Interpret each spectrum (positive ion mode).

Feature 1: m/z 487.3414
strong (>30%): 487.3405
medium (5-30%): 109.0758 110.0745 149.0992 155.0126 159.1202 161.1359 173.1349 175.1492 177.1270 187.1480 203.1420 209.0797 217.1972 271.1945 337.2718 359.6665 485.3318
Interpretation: Ion formula probably C30H47O5+. Eluted at 360 s.

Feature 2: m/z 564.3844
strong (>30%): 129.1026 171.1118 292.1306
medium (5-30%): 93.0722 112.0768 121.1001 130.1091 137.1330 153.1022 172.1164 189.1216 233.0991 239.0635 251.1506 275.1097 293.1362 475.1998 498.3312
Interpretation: Small ions: 137.1330 C10H17+, 129.1026 C6H13N2O+, 112.0768 C6H10NO+. Eluted at 425 s.

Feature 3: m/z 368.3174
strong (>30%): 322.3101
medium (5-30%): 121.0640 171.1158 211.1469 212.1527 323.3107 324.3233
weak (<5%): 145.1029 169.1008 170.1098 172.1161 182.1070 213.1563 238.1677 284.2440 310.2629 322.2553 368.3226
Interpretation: Losses from the precursor: CH2O2 to 322.3101. Ion formula probably C22H42NO3+. Estimated probability 0.80. Eluted at 447 s.

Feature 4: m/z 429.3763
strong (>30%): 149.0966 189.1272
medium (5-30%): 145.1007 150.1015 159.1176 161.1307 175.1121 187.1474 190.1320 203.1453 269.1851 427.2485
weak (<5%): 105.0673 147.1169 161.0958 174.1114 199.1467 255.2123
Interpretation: Ion formula probably C29H49O2+. This scan alone may not settle the call. Estimated probability 0.84. Eluted at 421 s.

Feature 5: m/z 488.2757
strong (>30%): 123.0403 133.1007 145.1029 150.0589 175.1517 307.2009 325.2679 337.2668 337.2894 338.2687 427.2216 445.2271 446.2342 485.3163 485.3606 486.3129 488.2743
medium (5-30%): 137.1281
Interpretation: Composition C22H44NNaO7P+; not identified further. Another ion of the same compound would help confirm this. Eluted at 407 s.

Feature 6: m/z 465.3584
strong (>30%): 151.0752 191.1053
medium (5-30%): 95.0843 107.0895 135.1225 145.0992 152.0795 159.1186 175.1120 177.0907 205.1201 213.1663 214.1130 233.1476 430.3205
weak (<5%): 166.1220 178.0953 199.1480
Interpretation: Ion formula probably C28H49O5+. Estimated probability 0.89. Eluted at 390 s.

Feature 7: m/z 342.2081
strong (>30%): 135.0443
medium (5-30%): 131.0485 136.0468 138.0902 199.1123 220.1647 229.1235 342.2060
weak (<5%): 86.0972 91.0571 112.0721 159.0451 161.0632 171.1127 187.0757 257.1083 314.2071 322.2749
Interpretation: Composition C21H28NO3+; not identified further. This scan alone may not settle the call. Estimated probability 0.97. Eluted at 449 s.

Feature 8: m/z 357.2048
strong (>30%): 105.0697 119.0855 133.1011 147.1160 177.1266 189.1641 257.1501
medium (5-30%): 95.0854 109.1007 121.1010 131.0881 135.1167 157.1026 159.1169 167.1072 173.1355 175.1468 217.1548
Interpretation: C20H30NaO4+; most likely C20H30O4 as [M+Na]+. No structure assigned. Estimated probability 0.87. Eluted at 429 s.
Candidates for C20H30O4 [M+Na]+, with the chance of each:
  Crispanone, CC=C(C)C(=O)OC1C=C(C)CCC2(O)C(C(C)C)CC(=O)C12C: 0.17
  Lapidine, CC=C(C)C(=O)OC1CC(C)=CC(=O)C2(C)CCC(O)(C(C)C)C12: 0.09
  other: 0.74

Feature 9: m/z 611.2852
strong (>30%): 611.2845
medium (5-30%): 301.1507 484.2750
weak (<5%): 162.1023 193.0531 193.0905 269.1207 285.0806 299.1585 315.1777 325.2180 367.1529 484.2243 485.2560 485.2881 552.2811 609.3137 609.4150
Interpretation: Small ions: 162.1023 C9H12N3+. Eluted at 383 s.

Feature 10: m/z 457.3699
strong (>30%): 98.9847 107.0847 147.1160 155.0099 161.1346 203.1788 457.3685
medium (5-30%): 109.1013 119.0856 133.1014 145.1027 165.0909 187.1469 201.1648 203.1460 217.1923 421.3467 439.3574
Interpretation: Losses from the precursor: H2O to 439.3574, 2 H2O to 421.3467. Composition C30H49O3+; not identified further. This scan alone may not settle the call. Eluted at 400 s.

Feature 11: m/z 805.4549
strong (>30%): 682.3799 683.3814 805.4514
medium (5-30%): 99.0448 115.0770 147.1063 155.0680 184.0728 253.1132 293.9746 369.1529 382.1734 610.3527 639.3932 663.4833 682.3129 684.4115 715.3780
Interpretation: Small ions: 99.0448 C5H7O2+. Eluted at 446 s.

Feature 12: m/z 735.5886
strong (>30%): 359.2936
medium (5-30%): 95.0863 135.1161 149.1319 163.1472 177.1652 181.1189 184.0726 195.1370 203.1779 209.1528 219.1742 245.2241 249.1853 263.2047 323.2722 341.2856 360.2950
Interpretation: [M+H]+ of C48H78O5; a weak lead is CC(CCC(=O)OC1CCC2(C)C(CCC3C2CCC2(C)C(C(C)CCC(=O)O)CCC32)C1)C1CCC2C3CCC4CC(O)CCC4(C)C3CCC12C or something close to it. Estimated probability 0.51. Eluted at 469 s.
Candidates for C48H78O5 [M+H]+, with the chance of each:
  CC(CCC(=O)OC1CCC2(C)C(CCC3C2CCC2(C)C(C(C)CCC(=O)O)CCC32)C1)C1CCC2C3CCC4CC(O)CCC4(C)C3CCC12C: 0.25
  CC(CCC(=O)OC(=O)CCC(C)C1CCC2C3CCC4CC(O)CCC4(C)C3CCC12C)C1CCC2C3CCC4CC(O)CCC4(C)C3CCC12C: 0.04
  other: 0.71

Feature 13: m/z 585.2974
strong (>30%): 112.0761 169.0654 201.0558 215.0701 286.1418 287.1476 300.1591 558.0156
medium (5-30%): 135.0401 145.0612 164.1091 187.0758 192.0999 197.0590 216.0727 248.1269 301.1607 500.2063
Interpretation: C35H41N2O6+; most likely C35H40N2O6 as [M+H]+. No structure assigned. Estimated probability 0.83. Eluted at 352 s.

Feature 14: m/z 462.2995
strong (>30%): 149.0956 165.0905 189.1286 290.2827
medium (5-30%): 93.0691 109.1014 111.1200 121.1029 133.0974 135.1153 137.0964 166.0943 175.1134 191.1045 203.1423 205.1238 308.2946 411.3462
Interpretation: Small ions: 133.0974 C5H13N2O2+, 109.1014 C8H13+, 93.0691 C7H9+. Eluted at 414 s.

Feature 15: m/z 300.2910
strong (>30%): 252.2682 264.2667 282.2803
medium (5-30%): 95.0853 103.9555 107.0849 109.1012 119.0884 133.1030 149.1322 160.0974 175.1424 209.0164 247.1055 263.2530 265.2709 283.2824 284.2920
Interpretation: Losses from the precursor: H2O to 282.2803. Tentatively the lipid SPB 18:1;O2 (C18H37NO2, [M+H]+). Estimated probability 0.58. Eluted at 385 s.

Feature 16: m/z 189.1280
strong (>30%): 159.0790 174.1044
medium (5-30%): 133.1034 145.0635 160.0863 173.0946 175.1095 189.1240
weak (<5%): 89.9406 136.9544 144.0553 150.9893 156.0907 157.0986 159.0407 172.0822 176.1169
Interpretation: Ion formula probably C13H17O+. This spectrum alone may not be enough to confirm it. Eluted at 425 s.

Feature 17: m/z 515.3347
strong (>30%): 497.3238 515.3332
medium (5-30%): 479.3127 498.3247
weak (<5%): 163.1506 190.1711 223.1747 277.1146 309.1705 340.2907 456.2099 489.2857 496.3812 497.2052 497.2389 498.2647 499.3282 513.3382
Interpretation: Losses from the precursor: H2O to 497.3238, 2 H2O to 479.3127. C29H48NaO6+; most likely C29H48O6 as [M+Na]+. No structure assigned. Likely class: Prenol lipids. Another ion of the same compound would help confirm this. Estimated probability 0.84. Eluted at 434 s.

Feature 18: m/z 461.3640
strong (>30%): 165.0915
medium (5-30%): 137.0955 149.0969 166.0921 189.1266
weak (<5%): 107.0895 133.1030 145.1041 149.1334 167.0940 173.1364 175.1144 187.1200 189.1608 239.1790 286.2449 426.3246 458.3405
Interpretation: [M+H]+ of C29H48O4; a weak lead is 13'-carboxy-alpha-tocopherol, Cc1c(C)c2c(c(C)c1O)CCC(C)(CCCC(C)CCCC(C)CCCC(C)C(=O)O)O2 or something close to it. Likely class: Prenol lipids. Estimated probability 0.54. Eluted at 351 s.
Candidates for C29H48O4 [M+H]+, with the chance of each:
  13'-carboxy-alpha-tocopherol, Cc1c(C)c2c(c(C)c1O)CCC(C)(CCCC(C)CCCC(C)CCCC(C)C(=O)O)O2: 0.54
  other: 0.46

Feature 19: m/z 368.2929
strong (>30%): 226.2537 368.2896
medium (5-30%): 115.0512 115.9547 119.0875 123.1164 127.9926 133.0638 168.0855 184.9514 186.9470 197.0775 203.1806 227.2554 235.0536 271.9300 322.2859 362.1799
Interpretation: Losses from the precursor: CH2O2 to 322.2859. Small ions: 123.1164 C9H15+. Tentative formulas, best first: C20H38N3O3+, score 0.14. Eluted at 404 s.

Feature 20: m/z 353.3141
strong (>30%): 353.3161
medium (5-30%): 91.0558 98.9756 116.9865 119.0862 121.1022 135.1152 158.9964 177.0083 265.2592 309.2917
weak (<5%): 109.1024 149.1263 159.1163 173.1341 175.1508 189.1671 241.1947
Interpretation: Small ions: 121.1022 C9H13+, 119.0862 C9H11+. Eluted at 413 s.

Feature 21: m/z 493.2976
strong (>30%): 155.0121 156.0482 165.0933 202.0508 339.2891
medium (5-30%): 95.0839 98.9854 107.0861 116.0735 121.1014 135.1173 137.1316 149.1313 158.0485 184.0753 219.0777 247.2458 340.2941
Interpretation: Small ions: 135.1173 C10H15+, 121.1014 C9H13+, 107.0861 C8H11+. Eluted at 450 s.

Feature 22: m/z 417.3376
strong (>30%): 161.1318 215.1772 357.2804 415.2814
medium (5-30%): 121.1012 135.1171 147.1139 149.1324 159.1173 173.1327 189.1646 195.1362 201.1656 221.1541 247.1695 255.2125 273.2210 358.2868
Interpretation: Ion formula probably C27H45O3+. Estimated probability 0.83. Eluted at 362 s.

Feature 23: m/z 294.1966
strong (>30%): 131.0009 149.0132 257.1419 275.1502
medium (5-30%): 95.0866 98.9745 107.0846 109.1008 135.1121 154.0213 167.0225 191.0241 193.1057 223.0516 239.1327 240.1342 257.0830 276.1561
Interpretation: Small ions: 135.1121 C5H15N2O2+, 109.1008 C8H13+, 95.0866 C7H11+. Eluted at 415 s.

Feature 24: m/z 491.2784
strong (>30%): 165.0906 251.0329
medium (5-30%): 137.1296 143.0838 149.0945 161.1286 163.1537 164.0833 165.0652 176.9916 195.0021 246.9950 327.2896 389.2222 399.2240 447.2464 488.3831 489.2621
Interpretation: Tentatively the lipid LPG O-16:1 (C22H45O8P, [M+Na]+). Another ion of the same compound would help confirm this. Estimated probability 0.53. Eluted at 446 s.

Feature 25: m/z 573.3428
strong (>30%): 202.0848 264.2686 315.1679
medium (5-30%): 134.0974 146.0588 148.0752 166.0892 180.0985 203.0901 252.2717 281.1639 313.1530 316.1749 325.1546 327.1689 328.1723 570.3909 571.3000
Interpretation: Small ions: 134.0974 C9H12N+. Eluted at 344 s.

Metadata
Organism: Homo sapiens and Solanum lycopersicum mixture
MS platform: maXis
Preparation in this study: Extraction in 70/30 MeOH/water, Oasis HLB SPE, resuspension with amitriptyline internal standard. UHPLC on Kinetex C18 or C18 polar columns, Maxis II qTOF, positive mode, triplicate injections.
Sample: material: mixture of human serum (NIST SRM 1950), human fecal extracts and tomato seedling extract; serum percent: 0; extract: 70/30 methanol/water, SPE Oasis HLB
Project: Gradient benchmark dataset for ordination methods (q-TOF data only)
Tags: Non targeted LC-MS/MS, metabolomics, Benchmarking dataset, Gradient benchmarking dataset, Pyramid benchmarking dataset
